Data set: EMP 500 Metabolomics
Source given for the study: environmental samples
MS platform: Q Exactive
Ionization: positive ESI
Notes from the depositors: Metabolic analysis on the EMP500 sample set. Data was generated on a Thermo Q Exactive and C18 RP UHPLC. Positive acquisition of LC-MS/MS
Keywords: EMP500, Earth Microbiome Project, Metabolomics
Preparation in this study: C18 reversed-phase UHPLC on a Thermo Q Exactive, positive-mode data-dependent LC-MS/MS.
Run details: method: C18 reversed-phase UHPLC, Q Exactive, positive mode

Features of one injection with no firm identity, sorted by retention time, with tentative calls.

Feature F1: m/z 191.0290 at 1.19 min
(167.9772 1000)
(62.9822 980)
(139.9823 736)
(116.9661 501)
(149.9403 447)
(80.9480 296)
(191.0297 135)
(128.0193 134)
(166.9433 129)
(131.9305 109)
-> Reads as inorganic or metal-containing ion.

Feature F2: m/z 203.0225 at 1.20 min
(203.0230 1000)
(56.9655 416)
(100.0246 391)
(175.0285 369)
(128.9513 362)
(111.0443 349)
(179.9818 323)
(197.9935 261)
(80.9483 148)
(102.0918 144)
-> Precursor loses CO to 175.0285, C6H10O4 to 56.9655. By mass alone: 111.0443 C6H7O2+. No confident formula. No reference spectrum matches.

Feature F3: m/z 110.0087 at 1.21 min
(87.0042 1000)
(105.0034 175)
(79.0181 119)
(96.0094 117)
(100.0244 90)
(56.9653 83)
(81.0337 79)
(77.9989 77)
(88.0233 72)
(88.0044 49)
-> Probably not a sample metabolite as such: magnesium adduct ion, MgC3H4NO2+.

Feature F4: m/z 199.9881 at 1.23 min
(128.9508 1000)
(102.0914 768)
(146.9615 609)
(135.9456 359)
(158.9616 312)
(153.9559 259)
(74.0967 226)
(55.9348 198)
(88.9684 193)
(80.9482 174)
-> Reads as inorganic or metal-containing ion.

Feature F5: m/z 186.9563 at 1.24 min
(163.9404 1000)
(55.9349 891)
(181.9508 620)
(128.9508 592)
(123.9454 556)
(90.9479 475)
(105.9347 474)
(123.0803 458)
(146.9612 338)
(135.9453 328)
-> Reads as inorganic or metal-containing ion.

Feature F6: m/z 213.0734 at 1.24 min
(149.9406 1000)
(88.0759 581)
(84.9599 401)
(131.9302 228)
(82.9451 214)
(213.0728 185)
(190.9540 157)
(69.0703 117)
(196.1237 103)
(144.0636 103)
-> Ion formula C8H14NaO5+; adduct and structure open. This ion alone may not settle the call.

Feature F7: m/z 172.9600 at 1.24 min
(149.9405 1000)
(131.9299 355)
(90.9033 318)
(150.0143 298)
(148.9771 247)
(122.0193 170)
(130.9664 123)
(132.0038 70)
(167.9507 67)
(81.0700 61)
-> Reads as inorganic or metal-containing ion.

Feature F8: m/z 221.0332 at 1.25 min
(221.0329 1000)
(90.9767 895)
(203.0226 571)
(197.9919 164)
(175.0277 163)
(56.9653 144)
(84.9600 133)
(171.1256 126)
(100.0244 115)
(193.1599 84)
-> Precursor loses H2O to 203.0226, CH2O2 to 175.0277. No confident formula. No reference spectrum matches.

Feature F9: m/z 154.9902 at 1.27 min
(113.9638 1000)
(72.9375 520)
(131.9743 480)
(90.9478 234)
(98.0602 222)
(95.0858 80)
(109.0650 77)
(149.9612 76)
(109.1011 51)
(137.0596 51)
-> Reads as inorganic or metal-containing ion.

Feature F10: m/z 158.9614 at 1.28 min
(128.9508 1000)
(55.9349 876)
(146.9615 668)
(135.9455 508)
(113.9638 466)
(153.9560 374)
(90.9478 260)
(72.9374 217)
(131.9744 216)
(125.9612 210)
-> Reads as inorganic or metal-containing ion.

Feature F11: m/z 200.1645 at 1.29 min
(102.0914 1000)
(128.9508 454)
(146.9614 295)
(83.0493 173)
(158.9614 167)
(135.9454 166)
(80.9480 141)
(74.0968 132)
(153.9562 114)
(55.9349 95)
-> Ion formula C11H22NO2+; adduct and structure open. Much of the strong signal is not assigned to this ion.

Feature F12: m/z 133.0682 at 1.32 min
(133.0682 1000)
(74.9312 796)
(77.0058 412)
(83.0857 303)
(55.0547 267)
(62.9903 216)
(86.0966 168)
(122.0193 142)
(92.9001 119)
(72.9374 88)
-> Precursor loses C4H8 to 77.0058. By mass alone: 83.0857 C6H11+, 55.0547 C4H7+. No confident formula. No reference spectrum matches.

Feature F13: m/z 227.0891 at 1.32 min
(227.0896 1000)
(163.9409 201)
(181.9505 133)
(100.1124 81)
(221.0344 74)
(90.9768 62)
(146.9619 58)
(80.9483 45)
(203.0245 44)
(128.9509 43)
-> Ion formula C9H16NaO5+; adduct and structure open. This ion alone may not settle the call.

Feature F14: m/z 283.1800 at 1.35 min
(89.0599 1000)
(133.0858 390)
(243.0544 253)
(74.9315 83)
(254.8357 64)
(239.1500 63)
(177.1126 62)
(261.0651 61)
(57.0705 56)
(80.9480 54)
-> By mass alone: 89.0599 C4H9O2+, 57.0705 C4H9+. Often a marker: 89.0599 (polyethylene glycol unit); isomers are possible. No confident formula. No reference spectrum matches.

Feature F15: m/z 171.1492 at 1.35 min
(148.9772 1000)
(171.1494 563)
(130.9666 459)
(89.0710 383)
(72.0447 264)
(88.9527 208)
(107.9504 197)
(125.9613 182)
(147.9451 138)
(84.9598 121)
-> Peaks explained: 89.0710 C3H9N2O+, 72.0447 C3H6NO+. Tentative composition C9H19N2O+. Much of the strong signal is not assigned to this ion.

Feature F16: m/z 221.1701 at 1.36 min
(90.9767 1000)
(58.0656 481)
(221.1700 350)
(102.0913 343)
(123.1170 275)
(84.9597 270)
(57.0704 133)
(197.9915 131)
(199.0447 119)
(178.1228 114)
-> By mass alone: 58.0656 C3H8N+, 57.0704 C4H9+. No confident formula. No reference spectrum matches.

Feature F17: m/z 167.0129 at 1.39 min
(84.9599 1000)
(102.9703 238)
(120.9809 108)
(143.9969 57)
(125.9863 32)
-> Reads as inorganic or metal-containing ion.

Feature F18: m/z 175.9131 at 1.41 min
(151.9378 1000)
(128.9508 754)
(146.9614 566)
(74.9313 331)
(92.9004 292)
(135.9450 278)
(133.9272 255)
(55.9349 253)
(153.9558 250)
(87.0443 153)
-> Reads as inorganic or metal-containing ion.

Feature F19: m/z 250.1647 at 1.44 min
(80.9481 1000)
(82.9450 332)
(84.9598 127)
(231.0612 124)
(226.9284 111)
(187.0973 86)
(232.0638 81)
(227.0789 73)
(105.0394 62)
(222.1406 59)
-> Ion formula C11H24NO5+; adduct and structure open. This ion alone may not settle the call. Much of the strong signal is not assigned to this ion.

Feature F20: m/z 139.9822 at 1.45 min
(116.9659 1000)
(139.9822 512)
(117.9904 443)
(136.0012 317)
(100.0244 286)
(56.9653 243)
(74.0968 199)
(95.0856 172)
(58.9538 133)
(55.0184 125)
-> No confident formula. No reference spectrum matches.

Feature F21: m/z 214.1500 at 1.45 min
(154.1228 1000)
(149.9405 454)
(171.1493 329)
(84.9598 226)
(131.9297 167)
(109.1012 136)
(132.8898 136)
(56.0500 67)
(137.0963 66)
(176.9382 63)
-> No confident formula. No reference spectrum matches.

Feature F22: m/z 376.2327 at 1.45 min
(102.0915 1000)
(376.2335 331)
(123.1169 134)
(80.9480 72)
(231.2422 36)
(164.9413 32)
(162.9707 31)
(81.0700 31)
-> By mass alone: 123.1169 C9H15+, 102.0915 C5H12NO+. Formula candidates: C18H34NO7+ (score 0.34, explains 65%). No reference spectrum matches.

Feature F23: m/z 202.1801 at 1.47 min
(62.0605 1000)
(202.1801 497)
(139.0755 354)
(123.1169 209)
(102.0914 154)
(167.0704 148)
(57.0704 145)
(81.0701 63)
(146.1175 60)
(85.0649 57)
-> Peaks explained: 123.1169 C9H15+, 102.0914 C5H12NO+, 62.0605 C2H8NO+, 57.0704 C4H9+. Likely 4-Hydroxy-1-(2-hydroxyethyl)-2,2,6,6-tetramethylpiperidine, CC1(C)CC(O)CC(C)(C)N1CCO (C11H23NO2, [M+H]+).
Ranked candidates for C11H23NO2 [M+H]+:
4-Hydroxy-1-(2-hydroxyethyl)-2,2,6,6-tetramethylpiperidine, CC1(C)CC(O)CC(C)(C)N1CCO: 0.81
none of these: 0.19

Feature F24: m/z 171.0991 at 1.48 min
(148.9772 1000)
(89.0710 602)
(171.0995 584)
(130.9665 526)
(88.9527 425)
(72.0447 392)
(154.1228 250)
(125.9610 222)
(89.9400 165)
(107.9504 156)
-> Ion formula C7H16NaO3+; adduct and structure open. This ion alone may not settle the call. Much of the strong signal is not assigned to this ion.

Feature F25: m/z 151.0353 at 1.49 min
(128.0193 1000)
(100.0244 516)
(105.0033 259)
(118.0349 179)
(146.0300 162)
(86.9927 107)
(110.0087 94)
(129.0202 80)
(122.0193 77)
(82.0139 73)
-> Probably not a sample metabolite as such: magnesium adduct ion, MgC5H7N2O2+.

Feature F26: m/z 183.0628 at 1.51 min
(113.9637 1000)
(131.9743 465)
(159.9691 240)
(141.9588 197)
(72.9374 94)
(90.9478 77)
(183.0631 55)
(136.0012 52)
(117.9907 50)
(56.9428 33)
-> Tentative composition C7H12NaO4+. Much of the strong signal is not assigned to this ion.

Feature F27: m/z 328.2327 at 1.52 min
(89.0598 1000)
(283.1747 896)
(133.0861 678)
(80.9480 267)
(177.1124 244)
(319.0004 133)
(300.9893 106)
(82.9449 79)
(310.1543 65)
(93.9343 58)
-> Precursor loses C2H7N to 283.1747. Fragments: 283.1747 C12H27O7+, 177.1124 C8H17O4+, 133.0861 C6H13O3+, 89.0598 C4H9O2+. Tentatively CCOCCOCCOCCOCCOCCOCCO (C14H30O7, [M+NH4]+). Class: Organooxygen compounds.
Ranked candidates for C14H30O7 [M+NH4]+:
CCOCCOCCOCCOCCOCCOCCO: 0.61
none of these: 0.39

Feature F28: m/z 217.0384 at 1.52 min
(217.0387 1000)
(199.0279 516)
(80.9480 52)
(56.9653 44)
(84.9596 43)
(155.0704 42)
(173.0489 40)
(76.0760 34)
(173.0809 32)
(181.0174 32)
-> Reads as metal adduct ion.

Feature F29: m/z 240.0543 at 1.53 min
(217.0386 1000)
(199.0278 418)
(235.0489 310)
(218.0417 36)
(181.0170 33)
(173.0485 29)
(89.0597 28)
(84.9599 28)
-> Reads as metal adduct ion.

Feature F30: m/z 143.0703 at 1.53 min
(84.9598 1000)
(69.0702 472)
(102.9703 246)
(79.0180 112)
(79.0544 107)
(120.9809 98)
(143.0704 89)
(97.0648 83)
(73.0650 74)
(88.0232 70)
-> Precursor loses CH2O2 + H2O to 79.0544, C2H2O3 to 69.0702. Main product ions: 97.0648 C6H9O+, 79.0544 C6H7+, 79.0180 C5H3O+, 69.0702 C5H9+. Ion formula C7H11O3+; adduct and structure open. Much of the strong signal is not assigned to this ion.
